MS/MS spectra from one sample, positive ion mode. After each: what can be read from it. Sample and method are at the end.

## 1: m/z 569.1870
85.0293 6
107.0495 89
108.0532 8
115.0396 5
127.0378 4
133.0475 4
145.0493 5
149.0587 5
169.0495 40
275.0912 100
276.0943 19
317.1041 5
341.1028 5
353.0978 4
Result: Likely formula C26H32O14 ([M+H]+, ion C26H33O14+). Likely class: Flavonoids. RT = 239 s.
Peak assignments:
- 85.0293 C4H5O2+
- 107.0495 C7H7O+
- 115.0396 C5H7O3+
- 145.0493 C6H9O4+
- 169.0495 C8H9O4+
- 275.0912 C15H15O5+
- 341.1028 C19H17O6+
Candidates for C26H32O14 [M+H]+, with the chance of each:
- 0.30 O=C(CCc1ccc(O)cc1)c1c(O)cc(O)cc1OC1OC(COC2OCC(O)C(O)C2O)C(O)C(O)C1O
- 0.04 Phloretin xylosyl-galactoside, O=C(CCc1ccc(O)cc1)c1c(O)cc(O)cc1OC1OC(CO)C(O)C(O)C1OC1OC(CO)C(O)C1O
- 0.66 other

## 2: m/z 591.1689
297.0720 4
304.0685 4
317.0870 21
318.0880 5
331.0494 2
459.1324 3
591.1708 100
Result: Likely formula C26H32O14 ([M+Na]+, ion C26H32NaO14+). This scan alone may not settle the call. RT = 239 s.
Peak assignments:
- 317.0870 C13H17O9+
- 331.0494 C7H16NaO13+
- 591.1708 C26H32NaO14+ (precursor)

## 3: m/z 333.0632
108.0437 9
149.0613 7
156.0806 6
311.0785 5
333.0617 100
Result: [M+Na]+ of C12H14N4O4S; best candidate, uncertain: Sulfadimethoxine, COc1cc(NS(=O)(=O)c2ccc(N)cc2)nc(OC)n1. Likely class: Benzene and substituted derivatives. This ion alone may not settle the call. RT = 263 s.
Peak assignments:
- 108.0437 C4H4N4+•
- 156.0806 C11H10N+
- 333.0617 C12H14N4NaO4S+ (precursor)

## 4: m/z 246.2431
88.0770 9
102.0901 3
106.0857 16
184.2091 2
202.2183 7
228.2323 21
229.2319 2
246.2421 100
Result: Ion formula C14H32NO2+; adduct and structure open. This scan alone may not settle the call. RT = 303 s.
Peak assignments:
- 228.2323 C14H30NO+
- 246.2421 C14H32NO2+ (precursor)

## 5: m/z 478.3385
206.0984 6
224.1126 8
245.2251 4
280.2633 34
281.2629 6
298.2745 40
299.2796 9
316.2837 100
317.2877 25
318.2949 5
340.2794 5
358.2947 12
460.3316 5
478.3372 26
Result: Tentative composition C24H48NO8+. This scan alone may not settle the call. RT = 351 s

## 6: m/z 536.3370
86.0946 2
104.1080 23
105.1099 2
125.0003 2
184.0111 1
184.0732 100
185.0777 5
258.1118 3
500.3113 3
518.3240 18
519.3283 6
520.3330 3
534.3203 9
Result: Likely formula C26H50NO8P ([M+H]+, ion C26H51NO8P+). Likely class: Glycerophospholipids. RT = 351 s.
Peak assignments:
- 104.1080 C5H14NO+
- 184.0732 C5H15NO4P+
- 518.3240 C26H49NO7P+

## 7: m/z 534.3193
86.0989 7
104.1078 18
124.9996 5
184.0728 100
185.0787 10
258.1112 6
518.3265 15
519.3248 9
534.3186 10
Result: A weak lead: PC 18:2, C26H48NO8P, [M+H]+. RT = 356 s.
Peak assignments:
- 104.1078 C5H14NO+
- 124.9996 C2H6O4P+
- 184.0728 C5H15NO4P+
- 258.1112 C8H21NO6P+
- 534.3186 C26H49NO8P+ (precursor)

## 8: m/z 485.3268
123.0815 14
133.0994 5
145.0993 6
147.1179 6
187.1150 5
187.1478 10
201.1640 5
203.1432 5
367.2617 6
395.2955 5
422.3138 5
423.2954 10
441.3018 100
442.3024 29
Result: Likely formula C30H44O5 ([M+H]+, ion C30H45O5+). RT = 367 s.
Peak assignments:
- 123.0815 C8H11O+
- 147.1179 C11H15+
- 187.1478 C14H19+
- 201.1640 C15H21+
- 203.1432 C14H19O+
- 395.2955 C27H39O2+
- 441.3018 C28H41O4+
Candidates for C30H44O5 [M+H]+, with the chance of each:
- 0.09 CC1(C(=O)O)CCC2(C)CCC3(C)C(=CC(=O)C4C5(C)CCC(=O)OC(C)(C)C5CCC43C)C2C1
- 0.05 CC1(C(=O)O)CCC2(C)CCC3(C)C(CC(=O)C4C5(C)C=C(O)C(=O)C(C)(C)C5CCC43C)C2C1
- 0.86 other

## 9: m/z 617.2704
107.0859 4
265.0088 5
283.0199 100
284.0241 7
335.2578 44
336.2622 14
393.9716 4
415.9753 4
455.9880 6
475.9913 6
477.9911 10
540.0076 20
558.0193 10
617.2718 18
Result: Likely formula C27H47O12P ([M+Na]+, ion C27H47NaO12P+). Likely class: Glycerophospholipids. RT = 373 s.
Peak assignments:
- 265.0088 C6H11NaO8P+
- 283.0199 C6H13NaO9P+
- 617.2718 C27H47NaO12P+ (precursor)

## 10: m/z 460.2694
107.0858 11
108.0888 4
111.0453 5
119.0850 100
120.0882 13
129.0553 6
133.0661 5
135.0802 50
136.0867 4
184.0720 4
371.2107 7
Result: Tentative composition C26H38NO6+. This scan alone may not settle the call. RT = 379 s.
Peak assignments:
- 107.0858 C8H11+
- 111.0453 C6H7O2+
- 119.0850 C9H11+
- 129.0553 C6H9O3+
- 133.0661 C9H9O+
- 135.0802 C9H11O+

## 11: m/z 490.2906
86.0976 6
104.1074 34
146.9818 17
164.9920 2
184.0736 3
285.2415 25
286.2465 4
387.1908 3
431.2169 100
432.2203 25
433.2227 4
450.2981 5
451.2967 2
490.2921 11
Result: A weak lead: LPC 14:0, C22H46NO7P, [M+Na]+. RT = 385 s.
Peak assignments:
- 86.0976 C5H12N+
- 104.1074 C5H14NO+
- 146.9818 C2H5NaO4P+
- 431.2169 C19H37NaO7P+
- 490.2921 C22H46NNaO7P+ (precursor)

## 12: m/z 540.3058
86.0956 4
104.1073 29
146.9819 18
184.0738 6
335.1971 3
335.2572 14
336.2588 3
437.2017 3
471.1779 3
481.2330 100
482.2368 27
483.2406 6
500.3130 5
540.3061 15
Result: Likely formula C26H48NO7P ([M+Na]+, ion C26H48NNaO7P+). Likely class: Glycerophospholipids. RT = 392 s.
Peak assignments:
- 104.1073 C5H14NO+
- 146.9819 C2H5NaO4P+
- 335.2572 C19H36NaO3+
- 481.2330 C23H39NaO7P+
- 540.3061 C26H48NNaO7P+ (precursor)

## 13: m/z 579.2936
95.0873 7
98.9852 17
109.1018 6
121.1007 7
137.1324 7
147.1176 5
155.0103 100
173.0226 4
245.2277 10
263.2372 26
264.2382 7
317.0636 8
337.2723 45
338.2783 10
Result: Tentative composition C27H48O11P+. Likely class: Glycerophospholipids. RT = 396 s.
Peak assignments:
- 98.9852 H4O4P+
- 109.1018 C8H13+
- 121.1007 C9H13+
- 137.1324 C10H17+
- 147.1176 C11H15+
- 155.0103 C3H8O5P+
- 245.2277 C18H29+
- 263.2372 C18H31O+
- 317.0636 C9H18O10P+

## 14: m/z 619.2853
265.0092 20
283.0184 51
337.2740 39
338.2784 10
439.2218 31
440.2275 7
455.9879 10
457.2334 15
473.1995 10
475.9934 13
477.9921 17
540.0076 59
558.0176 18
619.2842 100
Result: Ion formula C27H49NaO12P+; adduct and structure open. RT = 397 s

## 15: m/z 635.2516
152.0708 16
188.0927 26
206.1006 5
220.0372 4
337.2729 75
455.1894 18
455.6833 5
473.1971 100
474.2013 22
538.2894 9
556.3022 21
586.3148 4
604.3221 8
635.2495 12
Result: Losses from the precursor: C6H12O6 to 455.1894. By mass alone: 152.0708 C8H10NO2+. No confident formula. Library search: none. RT = 397 s

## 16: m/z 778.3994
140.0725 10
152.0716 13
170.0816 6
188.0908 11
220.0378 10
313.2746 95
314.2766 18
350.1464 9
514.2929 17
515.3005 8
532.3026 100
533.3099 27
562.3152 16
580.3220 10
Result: By mass alone: 170.0816 C8H12NO3+, 152.0716 C8H10NO2+. No confident formula. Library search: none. RT = 400 s

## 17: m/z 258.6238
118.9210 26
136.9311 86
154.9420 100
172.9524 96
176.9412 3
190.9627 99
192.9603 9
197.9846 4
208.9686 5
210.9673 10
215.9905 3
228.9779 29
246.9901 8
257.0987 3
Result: Likely inorganic or metal-containing ion. RT = 401 s

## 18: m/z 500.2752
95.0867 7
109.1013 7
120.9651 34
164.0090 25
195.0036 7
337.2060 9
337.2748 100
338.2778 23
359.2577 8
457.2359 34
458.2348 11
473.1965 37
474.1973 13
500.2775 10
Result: Probably LPE 18:2, C23H44NO7P, as [M+Na]+. RT = 402 s

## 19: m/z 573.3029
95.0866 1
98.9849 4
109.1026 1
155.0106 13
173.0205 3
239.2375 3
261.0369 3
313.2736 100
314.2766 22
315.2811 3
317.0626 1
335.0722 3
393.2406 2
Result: Probably LPI 16:0, C25H49O12P, as [M+H]+. RT = 406 s.
Peak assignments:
- 155.0106 C3H8O5P+
- 313.2736 C19H37O3+

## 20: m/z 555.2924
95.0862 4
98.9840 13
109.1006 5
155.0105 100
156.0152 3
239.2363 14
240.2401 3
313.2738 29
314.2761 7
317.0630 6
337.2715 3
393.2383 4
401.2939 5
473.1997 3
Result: Probably LPI 16:0, C25H49O12P, as [M+H-H2O]+. RT = 406 s.
Peak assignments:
- 95.0862 C7H11+
- 98.9840 H4O4P+
- 109.1006 C8H13+
- 155.0105 C3H8O5P+
- 313.2738 C19H37O3+
- 317.0630 C9H18O10P+

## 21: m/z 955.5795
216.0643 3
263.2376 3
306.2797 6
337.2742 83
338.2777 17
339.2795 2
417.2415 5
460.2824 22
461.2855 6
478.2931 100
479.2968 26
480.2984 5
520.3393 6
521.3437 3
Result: Tentative composition C46H89N2O14P2+. Likely class: Glycerophospholipids. RT = 408 s.
Peak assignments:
- 306.2797 C20H36NO+
- 337.2742 C21H37O3+
- 417.2415 C21H38O6P+
- 460.2824 C23H43NO6P+
- 478.2931 C23H45NO7P+

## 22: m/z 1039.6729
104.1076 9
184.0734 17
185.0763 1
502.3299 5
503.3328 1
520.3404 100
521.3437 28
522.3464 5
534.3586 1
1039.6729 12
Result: Tentative composition C52H101N2O14P2+. Some main peaks are unassigned, so the spectrum may be mixed. RT = 411 s

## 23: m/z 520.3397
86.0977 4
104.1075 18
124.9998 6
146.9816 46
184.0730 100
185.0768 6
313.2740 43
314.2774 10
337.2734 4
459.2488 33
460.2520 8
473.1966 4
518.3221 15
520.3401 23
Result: A weak lead: LPC 18:2, C26H50NO7P, [M+H]+. RT = 414 s.
Peak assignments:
- 104.1075 C5H14NO+
- 124.9998 C2H6O4P+
- 184.0730 C5H15NO4P+
- 313.2740 C19H37O3+
- 337.2734 C21H37O3+
- 520.3401 C26H51NO7P+ (precursor)

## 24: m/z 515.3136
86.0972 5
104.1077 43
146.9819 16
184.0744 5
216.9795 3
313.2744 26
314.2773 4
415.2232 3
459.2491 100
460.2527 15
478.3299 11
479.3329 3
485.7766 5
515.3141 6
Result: By mass alone: 104.1077 C5H14NO+, 86.0972 C5H12N+. No confident formula. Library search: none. RT = 423 s

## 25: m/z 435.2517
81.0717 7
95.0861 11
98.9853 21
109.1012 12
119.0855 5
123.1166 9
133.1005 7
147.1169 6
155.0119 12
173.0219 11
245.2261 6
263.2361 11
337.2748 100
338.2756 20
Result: A weak lead: LPA 18:2, C21H39O7P, [M+H]+. RT = 425 s.
Peak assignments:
- 95.0861 C7H11+
- 98.9853 H4O4P+
- 109.1012 C8H13+
- 119.0855 C9H11+
- 123.1166 C9H15+
- 147.1169 C11H15+
- 173.0219 C3H10O6P+
- 245.2261 C18H29+
- 337.2748 C21H37O3+

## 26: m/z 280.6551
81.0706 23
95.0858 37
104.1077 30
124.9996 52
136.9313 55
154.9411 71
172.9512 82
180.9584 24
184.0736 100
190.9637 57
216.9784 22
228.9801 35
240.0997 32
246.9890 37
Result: Likely inorganic or metal-containing ion. This scan alone may not settle the call. RT = 426 s

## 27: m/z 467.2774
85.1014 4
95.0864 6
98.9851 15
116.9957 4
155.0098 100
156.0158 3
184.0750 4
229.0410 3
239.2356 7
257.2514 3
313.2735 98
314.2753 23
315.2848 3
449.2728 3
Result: Tentative composition C22H44O8P+. This ion alone may not settle the call. RT = 427 s

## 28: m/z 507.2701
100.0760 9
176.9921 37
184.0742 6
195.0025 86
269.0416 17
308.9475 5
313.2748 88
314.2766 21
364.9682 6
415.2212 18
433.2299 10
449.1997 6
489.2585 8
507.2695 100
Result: Probably LPG 16:0, C22H45O9P, as [M+Na]+. RT = 428 s.
Peak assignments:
- 176.9921 C3H7NaO5P+
- 195.0025 C3H9NaO6P+
- 313.2748 C19H37O3+
- 489.2585 C22H43NaO8P+
- 507.2695 C22H45NaO9P+ (precursor)

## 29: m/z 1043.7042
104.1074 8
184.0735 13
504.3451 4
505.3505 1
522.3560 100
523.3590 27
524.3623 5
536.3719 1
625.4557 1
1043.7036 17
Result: Ion formula C52H105N2O14P2+; adduct and structure open. Some main peaks are unassigned, so the spectrum may be mixed. RT = 432 s

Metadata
Source given for the study: food metagenome
Instrument: maXis
This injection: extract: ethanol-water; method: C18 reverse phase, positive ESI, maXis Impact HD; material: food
Title: GFOP - Food - Plate1-26;28
